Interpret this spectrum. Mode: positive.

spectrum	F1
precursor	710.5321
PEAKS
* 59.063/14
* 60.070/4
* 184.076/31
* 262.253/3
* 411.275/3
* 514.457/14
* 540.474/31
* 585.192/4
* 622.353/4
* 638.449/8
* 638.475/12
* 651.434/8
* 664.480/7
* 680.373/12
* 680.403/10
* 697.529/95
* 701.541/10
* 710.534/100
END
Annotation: Candidate ion formulas, none certain: C44H72NO6+, score 0.19. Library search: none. tR 5.4 min.

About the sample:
Organism: Homo sapiens
Run details: treatment: aromatase inhibitor therapy; method: positive mode; material: serum; time: 3 months; clinical group: no significant arthralgia, stayed on therapy
Data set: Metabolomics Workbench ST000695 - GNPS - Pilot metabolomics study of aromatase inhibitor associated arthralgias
